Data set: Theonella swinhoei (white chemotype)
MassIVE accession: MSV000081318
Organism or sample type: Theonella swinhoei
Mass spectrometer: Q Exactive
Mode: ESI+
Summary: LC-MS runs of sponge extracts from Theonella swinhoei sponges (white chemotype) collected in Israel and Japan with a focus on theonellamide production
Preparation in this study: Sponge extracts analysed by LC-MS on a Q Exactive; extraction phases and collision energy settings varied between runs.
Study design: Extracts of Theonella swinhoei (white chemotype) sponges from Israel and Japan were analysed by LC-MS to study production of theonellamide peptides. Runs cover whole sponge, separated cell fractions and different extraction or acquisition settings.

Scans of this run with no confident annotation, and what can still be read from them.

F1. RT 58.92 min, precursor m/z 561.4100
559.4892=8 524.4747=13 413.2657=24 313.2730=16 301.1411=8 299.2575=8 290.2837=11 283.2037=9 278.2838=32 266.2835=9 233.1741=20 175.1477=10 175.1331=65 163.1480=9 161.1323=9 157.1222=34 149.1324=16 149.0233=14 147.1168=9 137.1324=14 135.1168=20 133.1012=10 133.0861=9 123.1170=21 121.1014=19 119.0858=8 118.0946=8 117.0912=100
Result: Fragments with one fitting formula: 147.1168 C11H15+, 135.1168 C10H15+, 123.1170 C9H15+, 121.1014 C9H13+, 119.0858 C9H11+, 117.0912 C6H13O2+.

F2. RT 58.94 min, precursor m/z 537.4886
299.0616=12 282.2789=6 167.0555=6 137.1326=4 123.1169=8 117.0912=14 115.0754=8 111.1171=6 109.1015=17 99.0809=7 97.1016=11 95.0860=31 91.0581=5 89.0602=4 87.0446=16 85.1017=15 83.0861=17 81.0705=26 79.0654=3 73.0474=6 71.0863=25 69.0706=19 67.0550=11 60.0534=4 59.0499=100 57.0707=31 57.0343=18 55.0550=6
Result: Fragments with one fitting formula: 123.1169 C9H15+, 111.1171 C8H15+, 109.1015 C8H13+, 99.0809 C6H11O+, 97.1016 C7H13+, 95.0860 C7H11+, 87.0446 C4H7O2+, 85.1017 C6H13+, 83.0861 C6H11+, 81.0705 C6H9+, 71.0863 C5H11+, 69.0706 C5H9+, 67.0550 C5H7+, 59.0499 C3H7O+, 57.0707 C4H9+, 57.0343 C3H5O+, 55.0550 C4H7+.

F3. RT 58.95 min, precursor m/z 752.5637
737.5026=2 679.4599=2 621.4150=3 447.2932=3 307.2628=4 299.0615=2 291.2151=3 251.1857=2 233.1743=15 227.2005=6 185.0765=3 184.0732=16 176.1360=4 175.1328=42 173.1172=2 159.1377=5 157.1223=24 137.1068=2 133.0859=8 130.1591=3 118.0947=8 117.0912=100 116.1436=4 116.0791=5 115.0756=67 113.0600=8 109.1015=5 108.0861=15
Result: Fragments with one fitting formula: 115.0756 C6H11O2+, 113.0600 C6H9O2+.

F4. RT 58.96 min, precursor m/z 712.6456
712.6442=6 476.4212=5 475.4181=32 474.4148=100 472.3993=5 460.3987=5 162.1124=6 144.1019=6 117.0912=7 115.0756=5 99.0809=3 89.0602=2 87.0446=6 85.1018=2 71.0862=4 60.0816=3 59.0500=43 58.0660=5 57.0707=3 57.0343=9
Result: Fragments with one fitting formula: 87.0446 C4H7O2+, 59.0500 C3H7O+, 58.0660 C3H8N+, 57.0343 C3H5O+.

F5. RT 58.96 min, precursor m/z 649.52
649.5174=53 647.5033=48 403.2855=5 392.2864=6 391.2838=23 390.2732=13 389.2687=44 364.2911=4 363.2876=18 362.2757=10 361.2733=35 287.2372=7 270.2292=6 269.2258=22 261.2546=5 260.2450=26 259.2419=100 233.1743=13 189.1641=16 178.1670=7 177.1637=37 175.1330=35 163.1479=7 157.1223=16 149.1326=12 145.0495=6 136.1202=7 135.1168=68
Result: Fragments with one fitting formula: 149.1326 C11H17+, 135.1168 C10H15+.

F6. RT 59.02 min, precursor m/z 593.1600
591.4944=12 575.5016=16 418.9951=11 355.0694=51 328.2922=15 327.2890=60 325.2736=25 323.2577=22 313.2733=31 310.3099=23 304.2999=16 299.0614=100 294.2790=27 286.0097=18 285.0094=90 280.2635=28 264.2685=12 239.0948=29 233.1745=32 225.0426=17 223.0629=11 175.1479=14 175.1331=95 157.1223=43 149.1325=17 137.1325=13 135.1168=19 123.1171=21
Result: Fragments with one fitting formula: 149.1325 C11H17+, 137.1325 C10H17+, 135.1168 C10H15+, 123.1171 C9H15+.

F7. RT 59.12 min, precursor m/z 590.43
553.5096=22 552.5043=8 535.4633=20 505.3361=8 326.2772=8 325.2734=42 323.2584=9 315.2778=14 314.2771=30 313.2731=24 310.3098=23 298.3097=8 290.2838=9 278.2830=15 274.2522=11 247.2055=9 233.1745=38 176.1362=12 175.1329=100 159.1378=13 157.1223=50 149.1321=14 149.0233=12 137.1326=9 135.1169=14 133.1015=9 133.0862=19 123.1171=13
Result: Fragments with one fitting formula: 137.1326 C10H17+, 135.1169 C10H15+, 123.1171 C9H15+.

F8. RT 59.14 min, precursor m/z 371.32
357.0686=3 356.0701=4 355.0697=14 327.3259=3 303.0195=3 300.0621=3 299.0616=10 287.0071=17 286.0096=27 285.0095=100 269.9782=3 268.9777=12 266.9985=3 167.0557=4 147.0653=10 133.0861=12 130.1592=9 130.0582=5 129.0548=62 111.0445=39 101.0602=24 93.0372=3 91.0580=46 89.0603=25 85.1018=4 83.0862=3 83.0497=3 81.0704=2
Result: Reads as siloxane background ion. (p = 0.95)

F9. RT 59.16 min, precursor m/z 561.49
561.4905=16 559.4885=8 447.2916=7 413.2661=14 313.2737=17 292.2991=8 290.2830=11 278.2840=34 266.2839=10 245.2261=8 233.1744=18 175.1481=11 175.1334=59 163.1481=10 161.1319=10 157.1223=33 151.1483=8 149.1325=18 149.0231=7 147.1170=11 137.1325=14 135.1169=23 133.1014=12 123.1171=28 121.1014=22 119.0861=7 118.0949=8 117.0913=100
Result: Fragments with one fitting formula: 163.1481 C12H19+, 151.1483 C11H19+, 149.1325 C11H17+, 147.1170 C11H15+, 137.1325 C10H17+, 135.1169 C10H15+, 123.1171 C9H15+, 121.1014 C9H13+, 119.0861 C9H11+, 117.0913 C6H13O2+.

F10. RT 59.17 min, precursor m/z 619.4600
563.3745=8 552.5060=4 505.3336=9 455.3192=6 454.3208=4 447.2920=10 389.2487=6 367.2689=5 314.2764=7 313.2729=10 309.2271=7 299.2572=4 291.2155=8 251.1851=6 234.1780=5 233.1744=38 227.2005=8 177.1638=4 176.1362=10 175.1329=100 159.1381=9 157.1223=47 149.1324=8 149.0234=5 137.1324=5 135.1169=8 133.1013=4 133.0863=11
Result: Fragments with one fitting formula: 149.1324 C11H17+, 135.1169 C10H15+.

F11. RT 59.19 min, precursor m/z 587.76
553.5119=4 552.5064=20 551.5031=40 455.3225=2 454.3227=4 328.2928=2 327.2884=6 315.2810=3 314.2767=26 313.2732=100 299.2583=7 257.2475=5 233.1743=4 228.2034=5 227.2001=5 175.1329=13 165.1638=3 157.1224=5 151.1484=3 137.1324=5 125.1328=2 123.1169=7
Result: Fragments with one fitting formula: 137.1324 C10H17+, 123.1169 C9H15+.

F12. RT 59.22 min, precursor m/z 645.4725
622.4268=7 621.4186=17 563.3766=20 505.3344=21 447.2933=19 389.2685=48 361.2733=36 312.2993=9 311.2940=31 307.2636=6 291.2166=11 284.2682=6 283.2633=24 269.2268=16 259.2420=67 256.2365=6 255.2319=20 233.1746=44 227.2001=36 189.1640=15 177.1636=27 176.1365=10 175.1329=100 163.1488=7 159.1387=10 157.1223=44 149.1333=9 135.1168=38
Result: Fragments with one fitting formula: 163.1488 C12H19+, 159.1387 C9H19O2+, 149.1333 C11H17+, 135.1168 C10H15+.

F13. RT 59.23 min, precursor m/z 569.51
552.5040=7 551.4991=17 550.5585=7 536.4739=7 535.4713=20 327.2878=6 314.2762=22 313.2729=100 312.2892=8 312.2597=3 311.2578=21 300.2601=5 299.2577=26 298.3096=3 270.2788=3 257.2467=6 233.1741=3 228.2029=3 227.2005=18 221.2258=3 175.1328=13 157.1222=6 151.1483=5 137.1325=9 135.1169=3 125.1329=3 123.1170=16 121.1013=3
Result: Fragments with one fitting formula: 137.1325 C10H17+, 123.1170 C9H15+.

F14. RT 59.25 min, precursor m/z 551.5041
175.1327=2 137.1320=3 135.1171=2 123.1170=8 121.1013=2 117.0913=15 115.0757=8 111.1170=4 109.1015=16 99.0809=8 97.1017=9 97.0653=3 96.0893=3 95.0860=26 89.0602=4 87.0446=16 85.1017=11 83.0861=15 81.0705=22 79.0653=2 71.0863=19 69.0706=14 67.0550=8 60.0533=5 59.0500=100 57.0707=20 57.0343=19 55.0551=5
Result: Fragments with one fitting formula: 123.1170 C9H15+, 117.0913 C6H13O2+, 115.0757 C6H11O2+, 109.1015 C8H13+, 99.0809 C6H11O+, 97.1017 C7H13+, 95.0860 C7H11+, 87.0446 C4H7O2+, 85.1017 C6H13+, 83.0861 C6H11+, 81.0705 C6H9+, 71.0863 C5H11+, 69.0706 C5H9+, 67.0550 C5H7+, 59.0500 C3H7O+, 57.0707 C4H9+, 57.0343 C3H5O+.

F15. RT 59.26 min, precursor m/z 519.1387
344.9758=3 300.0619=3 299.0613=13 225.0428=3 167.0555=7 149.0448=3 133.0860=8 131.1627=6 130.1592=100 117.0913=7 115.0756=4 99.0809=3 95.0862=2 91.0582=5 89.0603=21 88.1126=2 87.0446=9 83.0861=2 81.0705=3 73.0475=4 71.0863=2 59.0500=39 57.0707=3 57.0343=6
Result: Reads as siloxane background ion. A better scan would help confirm this. (p = 0.93)

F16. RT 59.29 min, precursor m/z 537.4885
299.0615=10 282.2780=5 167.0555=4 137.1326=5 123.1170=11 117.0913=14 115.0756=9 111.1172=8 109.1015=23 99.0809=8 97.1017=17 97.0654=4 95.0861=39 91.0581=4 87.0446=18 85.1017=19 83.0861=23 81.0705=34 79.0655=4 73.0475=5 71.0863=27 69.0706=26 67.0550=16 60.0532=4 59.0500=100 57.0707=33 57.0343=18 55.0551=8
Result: Fragments with one fitting formula: 123.1170 C9H15+, 117.0913 C6H13O2+, 111.1172 C8H15+, 109.1015 C8H13+, 99.0809 C6H11O+, 97.1017 C7H13+, 95.0861 C7H11+, 87.0446 C4H7O2+, 85.1017 C6H13+, 83.0861 C6H11+, 81.0705 C6H9+, 71.0863 C5H11+, 69.0706 C5H9+, 67.0550 C5H7+, 59.0500 C3H7O+, 57.0707 C4H9+, 57.0343 C3H5O+, 55.0551 C4H7+.

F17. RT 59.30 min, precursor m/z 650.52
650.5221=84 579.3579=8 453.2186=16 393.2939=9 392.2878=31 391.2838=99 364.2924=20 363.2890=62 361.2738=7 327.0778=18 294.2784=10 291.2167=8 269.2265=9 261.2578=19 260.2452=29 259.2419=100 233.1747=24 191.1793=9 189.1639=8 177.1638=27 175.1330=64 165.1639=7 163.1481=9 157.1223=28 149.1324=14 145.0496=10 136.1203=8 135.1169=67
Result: Fragments with one fitting formula: 165.1639 C12H21+, 135.1169 C10H15+.

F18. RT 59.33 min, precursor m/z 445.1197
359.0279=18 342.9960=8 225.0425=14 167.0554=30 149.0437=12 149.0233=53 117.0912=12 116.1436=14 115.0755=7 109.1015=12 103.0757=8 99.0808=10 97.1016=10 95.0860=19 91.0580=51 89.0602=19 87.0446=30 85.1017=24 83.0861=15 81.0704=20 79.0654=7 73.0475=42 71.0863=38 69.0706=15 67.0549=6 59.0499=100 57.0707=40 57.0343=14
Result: Reads as siloxane background ion. A better scan would help confirm this. (p = 0.93)

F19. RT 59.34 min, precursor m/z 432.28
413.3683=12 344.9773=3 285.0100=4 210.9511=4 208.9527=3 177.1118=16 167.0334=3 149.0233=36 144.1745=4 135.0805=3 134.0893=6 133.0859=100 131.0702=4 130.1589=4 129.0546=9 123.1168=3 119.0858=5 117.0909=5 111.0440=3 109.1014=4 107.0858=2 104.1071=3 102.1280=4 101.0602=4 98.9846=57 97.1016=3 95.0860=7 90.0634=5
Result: Fragments with one fitting formula: 119.0858 C9H11+, 95.0860 C7H11+.
